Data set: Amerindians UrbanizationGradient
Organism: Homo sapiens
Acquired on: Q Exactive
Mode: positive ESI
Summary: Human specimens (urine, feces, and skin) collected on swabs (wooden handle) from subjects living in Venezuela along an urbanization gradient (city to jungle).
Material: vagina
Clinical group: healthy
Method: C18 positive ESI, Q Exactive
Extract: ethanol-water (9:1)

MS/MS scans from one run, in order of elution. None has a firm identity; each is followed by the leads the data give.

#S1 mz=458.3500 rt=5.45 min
major [>33%]: 315.1802 [C16H27O6+]; 174.1276 [C12H16N+]; 165.0911 [C10H13O2+]; 135.1169; 133.1013; 133.0860; 123.1169 [C9H15+]; 121.1013; 121.0649 [C8H9O+]; 119.0857 [C9H11+]; 109.1013 [C8H13+]; 107.0856 [C8H11+]; 97.1013 [C7H13+]; 95.0856 [C7H11+]; 93.0700 [C7H9+]; 89.0599; 83.0857 [C6H11+]; 81.0701 [C6H9+]; 71.0859 [C5H11+]; 69.0703 [C5H9+]; 57.0704 [C4H9+]
moderate [8-33%]: 161.1328 [C12H17+]; 149.1327 [C11H17+]; 147.1170 [C11H15+]; 135.0805 [C9H11O+]; 125.0962; 97.0649 [C6H9O+]; 85.1014 [C6H13+]
Annotation: Best ion formula, uncertain: C25H48NO6+. This scan alone may not settle the call.

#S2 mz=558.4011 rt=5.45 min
major [>33%]: 523.3635 [C30H51O7+ (H2O + NH3 lost)]; 245.1384 [C12H21O5+]; 227.1281 [C12H19O4+]; 189.1123 [C9H17O4+]; 125.0962; 97.1013 [C7H13+]; 95.0856 [C7H11+]; 81.0701 [C6H9+]
moderate [8-33%]: 353.2691 [C21H37O4+]; 279.2318 [C18H31O2+]; 261.2211 [C18H29O+]; 251.2368 [C17H31O+]; 183.1382 [C11H19O2+]; 171.1018 [C9H15O3+]; 135.1168; 133.0861; 123.1169 [C9H15+]; 121.1013; 109.1013 [C8H13+]; 107.0856 [C8H11+]; 93.0700 [C7H9+]; 89.0598; 83.0857 [C6H11+]; 71.0859 [C5H11+]; 69.0703 [C5H9+]; 67.0546 [C5H7+]; 57.0704 [C4H9+]; 55.0548 [C4H7+]
Annotation: Best ion formula, uncertain: C30H56NO8+.

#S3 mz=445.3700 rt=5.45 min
major [>33%]: 445.3683 [C29H49O3+ precursor]; 427.3601; 409.3492 [C29H45O+ (2 H2O lost)]; 207.1745 [C14H23O+]; 189.1639 [C14H21+]; 149.1327 [C11H17+]; 147.1169 [C11H15+]; 135.1169; 133.1012; 121.1012; 109.1013 [C8H13+]; 107.0856 [C8H11+]; 97.1012 [C7H13+]; 95.0856 [C7H11+]; 93.0700 [C7H9+]; 85.0286 [C4H5O2+]; 83.0857 [C6H11+]; 81.0701 [C6H9+]; 71.0859 [C5H11+]; 69.0703 [C5H9+]
moderate [8-33%]: 287.2001 [C19H27O2+]; 191.1067 [C12H15O2+]; 159.1169 [C12H15+]; 145.1013 [C11H13+]; 123.1168 [C9H15+]; 119.0856 [C9H11+]; 111.1169 [C8H15+]; 57.0704 [C4H9+]
Annotation: Ion formula C29H49O3+; adduct and structure open.

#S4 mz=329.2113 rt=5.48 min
major [>33%]: 187.1119 [C13H15O+]
moderate [8-33%]: 329.2116 [C21H29O3+ precursor]; 310.3099; 269.1900 [C19H25O+ (C2H4O2 lost)]
minor [<8%]: 312.3255; 311.3133; 311.2597; 293.2479; 280.2997; 227.1435 [C16H19O+]; 213.1277 [C15H17O+]; 199.1118 [C14H15O+]; 188.1152; 184.0734; 171.0805 [C12H11O+]; 135.1169; 121.1013; 109.1013; 107.0857; 97.1014; 95.0856 [C7H11+]; 83.0857 [C6H11+]; 81.0701 [C6H9+]; 71.0859; 69.0703 [C5H9+]; 67.0546; 60.0449; 57.0704 [C4H9+]
Annotation: Tentatively methyl 7-oxodehydroabietate, COC(=O)C1(C)CCCC2(C)c3ccc(C(C)C)cc3C(=O)CC12 or a related isomer (C21H28O3, [M+H]+). Class: Prenol lipids.
Possible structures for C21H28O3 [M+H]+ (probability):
methyl 7-oxodehydroabietate, COC(=O)C1(C)CCCC2(C)c3ccc(C(C)C)cc3C(=O)CC12, p=0.36
COC(=O)C1(C)CCCC2(C)c3cc(O)c(C(C)C)cc3C=CC12, p=0.06
C=C(C)c1cc(O)cc2c1CCC1C(C)(C(=O)OC)CCCC21C, p=0.05
something else, p=0.53

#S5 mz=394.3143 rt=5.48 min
major [>33%]: 87.0442 [C4H7O2+]
moderate [8-33%]: 291.2526 [C16H35O4+]; 151.0966 [C6H15O4+]; 133.0860; 109.1013 [C8H13+]; 95.0856 [C7H11+]; 89.0598 [C4H9O2+]; 85.1013 [C6H13+]; 83.0857 [C6H11+]; 81.0701 [C6H9+]; 71.0859 [C5H11+]; 69.0703 [C5H9+]; 57.0704 [C4H9+]
minor [<8%]: 195.1225; 163.0968 [C7H15O4+]; 159.1170 [C12H15+]; 157.1015 [C12H13+]; 147.1170 [C11H15+]; 145.1012 [C11H13+]; 135.1169; 133.1014; 123.1168 [C9H15+]; 121.1012; 107.0855 [C8H11+]; 103.0391 [C4H7O3+]; 97.1013 [C7H13+]; 93.0699 [C7H9+]; 67.0547 [C5H7+]
Annotation: Best ion formula, uncertain: C20H44NO6+.
Possible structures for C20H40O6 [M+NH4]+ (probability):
methyl 3-[2-[2-(2-decoxyethoxy)ethoxy]ethoxy]propanoate, CCCCCCCCCCOCCOCCOCCOCCC(=O)OC, p=0.27
4-[2-[2-(2-decoxyethoxy)ethoxy]ethoxy]butanoic acid, CCCCCCCCCCOCCOCCOCCOCCCC(=O)O, p=0.03
something else, p=0.70

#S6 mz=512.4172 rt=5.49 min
major [>33%]: 341.3053; 133.0860; 89.0598 [C4H9O2+]; 71.0859 [C5H11+]; 57.0704 [C4H9+]
moderate [8-33%]: 495.3901 [C26H55O8+ (NH3 lost)]; 177.1124 [C8H17O4+]; 155.0105; 109.1012 [C8H13+]; 107.0855 [C8H11+]; 104.1070; 97.1013 [C7H13+]; 95.0856 [C7H11+]; 85.1013 [C6H13+]; 83.0857 [C6H11+]; 81.0701 [C6H9+]; 69.0703 [C5H9+]
minor [<8%]: 447.3467; 327.2010 [C14H31O8+]; 259.1150; 257.2475 [C16H33O2+]; 125.0961; 121.1012; 117.0910 [C6H13O2+]; 111.1167 [C8H15+]; 93.0700 [C7H9+]; 73.0651 [C4H9O+]; 67.0546 [C5H7+]
Annotation: Likely formula C26H54O8 ([M+NH4]+, ion C26H58NO8+).
Possible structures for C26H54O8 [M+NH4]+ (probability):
Dodecylheptaglycol, CCCCCCCCCCCCOCCOCCOCCOCCOCCOCCOCCO, p=0.39
CCCCCCCCCCCCC(O)COCCOCCOCCOCCOCCOCCO, p=0.03
something else, p=0.58

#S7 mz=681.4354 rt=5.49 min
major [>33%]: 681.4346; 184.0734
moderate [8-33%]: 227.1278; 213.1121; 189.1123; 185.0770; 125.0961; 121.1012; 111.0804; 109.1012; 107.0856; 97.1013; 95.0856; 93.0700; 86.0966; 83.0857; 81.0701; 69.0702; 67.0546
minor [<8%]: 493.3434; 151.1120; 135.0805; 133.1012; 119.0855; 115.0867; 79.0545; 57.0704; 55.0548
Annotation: Low-mass fragments fit 151.1120 C10H15O+, 119.0855 C9H11+, 115.0867 C5H11N2O+, 109.1012 C8H13+, 107.0856 C8H11+, 97.1013 C7H13+, 95.0856 C7H11+, 93.0700 C7H9+, 86.0966 C5H12N+, 83.0857 C6H11+, 81.0701 C6H9+, 79.0545 C6H7+, 69.0702 C5H9+, 67.0546 C5H7+, 57.0704 C4H9+, 55.0548 C4H7+. Formula candidates: C41H61O8+ 0.44. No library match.

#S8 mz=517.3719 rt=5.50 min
major [>33%]: 517.3743 [C28H53O8+ precursor]
moderate [8-33%]: 229.1435 [C12H21O4+]; 147.1167 [C11H15+]; 135.1169; 133.1012; 125.0962; 121.1013; 109.1013 [C8H13+]; 107.0856 [C8H11+]; 97.1013 [C7H13+]; 95.0856 [C7H11+]; 93.0700 [C7H9+]; 89.0598; 83.0857 [C6H11+]; 81.0701 [C6H9+]; 71.0859 [C5H11+]; 69.0703 [C5H9+]; 67.0547 [C5H7+]; 57.0704 [C4H9+]
minor [<8%]: 149.1329 [C11H17+]; 133.0863; 123.1170 [C9H15+]; 121.0652 [C8H9O+]; 119.0859 [C9H11+]; 111.0807 [C7H11O+]; 109.0648 [C7H9O+]; 97.0650 [C6H9O+]; 85.1014 [C6H13+]
Annotation: Best ion formula, uncertain: C28H53O8+. This scan alone may not settle the call.

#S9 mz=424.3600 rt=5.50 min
major [>33%]: 133.0860; 89.0598
moderate [8-33%]: 407.3372 [C22H47O6+ (NH3 lost)]; 239.1490 [C10H23O6+]; 177.1124; 85.1014 [C6H13+]; 71.0859 [C5H11+]; 57.0704 [C4H9+]
minor [<8%]: 257.2477; 195.1228; 151.0968; 149.1328; 135.1169; 123.1170; 121.1013; 117.0911; 111.1170; 109.1013 [C8H13+]; 107.0856; 99.1169; 97.1013 [C7H13+]; 95.0856 [C7H11+]; 93.0702; 83.0857 [C6H11+]; 81.0701 [C6H9+]; 73.0651 [C4H9O+]; 69.0703 [C5H9+]; 55.0548
Annotation: Tentatively Laureth-5, CCCCCCCCCCCCOCCOCCOCCOCCOCCO or a related isomer (C22H46O6, [M+NH4]+). Class: Organooxygen compounds.
Possible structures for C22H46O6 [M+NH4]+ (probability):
Laureth-5, CCCCCCCCCCCCOCCOCCOCCOCCOCCO, p=0.68
CCCCCC(C)CCCCCOCCOCCOCCOCCOCCO, p=0.07
CCCCCCCCC(C)CCOCCOCCOCCOCCOCCO, p=0.06
CCCCCCC(C)CCCCOCCOCCOCCOCCOCCO, p=0.03
something else, p=0.16

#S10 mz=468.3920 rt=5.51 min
major [>33%]: 133.0860; 89.0598
moderate [8-33%]: 451.3661; 283.1747 [C12H27O7+]; 215.0892; 177.1124; 121.1013; 109.1013 [C8H13+]; 97.1013 [C7H13+]; 95.0856 [C7H11+]; 85.1013 [C6H13+]; 83.0857 [C6H11+]; 81.0701 [C6H9+]; 71.0859 [C5H11+]; 69.0703 [C5H9+]; 57.0704 [C4H9+]
minor [<8%]: 447.3470; 295.3185; 257.2479 [C16H33O2+]; 147.1170 [C11H15+]; 135.1169; 123.1169 [C9H15+]; 111.1168 [C8H15+]; 107.0855 [C8H11+]; 93.0699 [C7H9+]; 73.0650 [C4H9O+]; 67.0546 [C5H7+]; 62.0605
Annotation: Tentatively Hexaethylene glycol monododecyl ether, CCCCCCCCCCCCOCCOCCOCCOCCOCCOCCO or a related isomer (C24H50O7, [M+NH4]+). Class: Organooxygen compounds.
Possible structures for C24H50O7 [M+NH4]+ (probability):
Hexaethylene glycol monododecyl ether, CCCCCCCCCCCCOCCOCCOCCOCCOCCOCCO, p=0.53
something else, p=0.47

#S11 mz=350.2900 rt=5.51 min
major [>33%]: 87.0442 [C4H7O2+]
moderate [8-33%]: 247.2266 [C14H31O3+]; 151.0967 [C6H15O4+]; 107.0703 [C4H11O3+]; 95.0856 [C7H11+]; 89.0598; 85.1013 [C6H13+]; 71.0859 [C5H11+]; 57.0704 [C4H9+]
minor [<8%]: 333.2728; 197.1903; 135.1169; 133.1012; 133.0860; 123.1169; 121.1012; 119.0857; 109.1012 [C8H13+]; 107.0856; 97.1014; 93.0700; 83.0857 [C6H11+]; 81.0701 [C6H9+]; 69.0703 [C5H9+]; 67.0546 [C5H7+]; 55.0548
Annotation: Likely formula C18H36O5 ([M+NH4]+, ion C18H40NO5+).
Possible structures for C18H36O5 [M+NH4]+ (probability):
4-[2-(2-decoxyethoxy)ethoxy]butanoic acid, CCCCCCCCCCOCCOCCOCCCC(=O)O, p=0.20
something else, p=0.80

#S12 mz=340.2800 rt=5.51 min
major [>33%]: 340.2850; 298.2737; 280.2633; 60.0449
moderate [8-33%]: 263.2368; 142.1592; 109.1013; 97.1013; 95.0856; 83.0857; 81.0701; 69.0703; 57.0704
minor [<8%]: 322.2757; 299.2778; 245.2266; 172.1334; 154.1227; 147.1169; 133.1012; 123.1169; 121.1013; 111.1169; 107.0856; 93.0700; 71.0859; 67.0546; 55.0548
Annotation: Low-mass fragments fit 142.1592 C9H20N+, 123.1169 C9H15+, 111.1169 C8H15+, 109.1013 C8H13+, 107.0856 C8H11+, 97.1013 C7H13+, 95.0856 C7H11+, 93.0700 C7H9+, 83.0857 C6H11+, 81.0701 C6H9+, 71.0859 C5H11+, 69.0703 C5H9+, 67.0546 C5H7+, 60.0449 C2H6NO+, 57.0704 C4H9+, 55.0548 C4H7+. No confident formula. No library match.

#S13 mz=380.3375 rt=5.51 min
major [>33%]: 133.0860; 89.0598
moderate [8-33%]: 363.3114 [C20H43O5+ (NH3 lost)]; 195.1227 [C8H19O5+]; 177.1122; 95.0856 [C7H11+]; 85.1013 [C6H13+]; 71.0859 [C5H11+]; 57.0704 [C4H9+]
minor [<8%]: 361.3108; 257.2475; 151.0967 [C6H15O4+]; 149.1328; 135.1167; 121.1012; 111.1170; 109.1012 [C8H13+]; 107.0856; 107.0703 [C4H11O3+]; 99.1169; 97.1012 [C7H13+]; 97.0649; 93.0700; 83.0857; 81.0701 [C6H9+]; 73.0651; 69.0703 [C5H9+]; 67.0546
Annotation: Likely 3,6,9,12-Tetraoxatetracosan-1-ol, CCCCCCCCCCCCOCCOCCOCCOCCO or a close isomer (C20H42O5, [M+NH4]+). Class: Organooxygen compounds.
Possible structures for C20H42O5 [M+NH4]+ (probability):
3,6,9,12-Tetraoxatetracosan-1-ol, CCCCCCCCCCCCOCCOCCOCCOCCO, p=0.79
2-[2-[2-[2-(3-methylundecoxy)ethoxy]ethoxy]ethoxy]ethanol, CCCCCCCCC(C)CCOCCOCCOCCOCCO, p=0.06
something else, p=0.15

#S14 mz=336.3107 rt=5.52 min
major [>33%]: 151.0966 [C6H15O4+]; 89.0598
moderate [8-33%]: 319.2845 [C18H39O4+ (NH3 lost)]; 133.0860; 85.1014 [C6H13+]; 71.0859 [C5H11+]; 57.0704 [C4H9+]
minor [<8%]: 123.1170; 121.1013; 111.1170; 109.1013 [C8H13+]; 107.0703 [C4H11O3+]; 99.1169; 97.1013 [C7H13+]; 95.0856 [C7H11+]; 93.0699; 83.0857 [C6H11+]; 81.0701 [C6H9+]; 73.0651; 69.0702 [C5H9+]; 67.0546
Annotation: Likely Triethylene Glycol Monododecyl Ether, CCCCCCCCCCCCOCCOCCOCCO or a close isomer (C18H38O4, [M+NH4]+). Class: Organooxygen compounds.
Possible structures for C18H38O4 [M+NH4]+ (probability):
Triethylene Glycol Monododecyl Ether, CCCCCCCCCCCCOCCOCCOCCO, p=0.79
2-[2-[2-(10-methylundecoxy)ethoxy]ethoxy]ethanol, CC(C)CCCCCCCCCOCCOCCOCCO, p=0.03
something else, p=0.18

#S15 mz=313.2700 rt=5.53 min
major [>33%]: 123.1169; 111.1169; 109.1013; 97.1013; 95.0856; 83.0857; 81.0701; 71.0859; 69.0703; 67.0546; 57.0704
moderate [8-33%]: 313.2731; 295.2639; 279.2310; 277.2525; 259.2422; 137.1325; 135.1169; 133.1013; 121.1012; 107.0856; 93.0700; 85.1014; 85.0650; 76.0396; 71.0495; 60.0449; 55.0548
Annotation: Low-mass fragments fit 111.1169 C8H15+, 109.1013 C8H13+, 107.0856 C8H11+, 97.1013 C7H13+, 95.0856 C7H11+, 93.0700 C7H9+, 85.1014 C6H13+, 85.0650 C5H9O+, 83.0857 C6H11+, 81.0701 C6H9+, 76.0396 C2H6NO2+, 71.0859 C5H11+, 71.0495 C4H7O+, 69.0703 C5H9+, 67.0546 C5H7+, 60.0449 C2H6NO+, 57.0704 C4H9+, 55.0548 C4H7+. No confident formula. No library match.

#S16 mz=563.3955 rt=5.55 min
major [>33%]: 383.3313 [C27H43O+]
moderate [8-33%]: 384.3346; 81.0701 [C6H9+]
minor [<8%]: 401.3417 [C27H45O2+]; 157.1013; 135.1168; 121.1012; 109.1013; 107.0856; 107.0491; 95.0856 [C7H11+]; 93.0700
Annotation: Best ion formula, uncertain: C33H55O7+.

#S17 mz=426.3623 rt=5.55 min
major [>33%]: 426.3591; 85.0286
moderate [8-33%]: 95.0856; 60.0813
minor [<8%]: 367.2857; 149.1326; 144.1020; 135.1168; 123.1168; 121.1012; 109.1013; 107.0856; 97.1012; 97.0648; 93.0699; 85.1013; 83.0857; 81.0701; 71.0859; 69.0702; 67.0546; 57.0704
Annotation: Low-mass fragments fit 109.1013 C8H13+, 95.0856 C7H11+, 85.0286 C4H5O2+, 81.0701 C6H9+, 60.0813 C3H10N+. No confident formula. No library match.

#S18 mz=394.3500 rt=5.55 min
major [>33%]: 195.1228 [C8H19O5+]; 133.0860; 89.0598; 81.0701 [C6H9+]; 71.0859 [C5H11+]; 57.0704 [C4H9+]
moderate [8-33%]: 377.3251 [C21H45O5+ (NH3 lost)]; 177.1126; 159.1171 [C12H15+]; 157.1013; 151.0967 [C6H15O4+]; 147.1170 [C11H15+]; 145.1013 [C11H13+]; 135.1168; 133.1010; 123.1168 [C9H15+]; 121.1013; 109.1013 [C8H13+]; 107.0856 [C8H11+]; 107.0704 [C4H11O3+]; 105.0700 [C8H9+]; 97.1013 [C7H13+]; 95.0856 [C7H11+]; 93.0700 [C7H9+]; 85.1014 [C6H13+]; 83.0857 [C6H11+]; 69.0703 [C5H9+]; 67.0547 [C5H7+]
Annotation: Likely formula C21H44O5 ([M+NH4]+, ion C21H48NO5+).
Possible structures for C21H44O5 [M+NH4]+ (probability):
2-[2-[2-(2-tridecoxyethoxy)ethoxy]ethoxy]ethanol, CCCCCCCCCCCCCOCCOCCOCCOCCO, p=0.30
2-[2-[2-[2-(11-methyldodecoxy)ethoxy]ethoxy]ethoxy]ethanol, CC(C)CCCCCCCCCCOCCOCCOCCOCCO, p=0.05
something else, p=0.65

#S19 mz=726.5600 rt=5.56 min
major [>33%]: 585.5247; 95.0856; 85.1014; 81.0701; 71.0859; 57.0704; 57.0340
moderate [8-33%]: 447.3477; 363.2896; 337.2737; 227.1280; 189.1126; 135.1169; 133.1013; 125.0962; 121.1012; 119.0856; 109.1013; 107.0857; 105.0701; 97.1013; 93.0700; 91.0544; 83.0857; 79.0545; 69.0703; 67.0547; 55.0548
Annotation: Low-mass fragments fit 119.0856 C9H11+, 109.1013 C8H13+, 107.0857 C8H11+, 105.0701 C8H9+, 97.1013 C7H13+, 95.0856 C7H11+, 93.0700 C7H9+, 91.0544 C7H7+, 85.1014 C6H13+, 83.0857 C6H11+, 81.0701 C6H9+, 79.0545 C6H7+, 71.0859 C5H11+, 69.0703 C5H9+, 67.0547 C5H7+, 57.0704 C4H9+, 57.0340 C3H5O+, 55.0548 C4H7+. No confident formula. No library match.
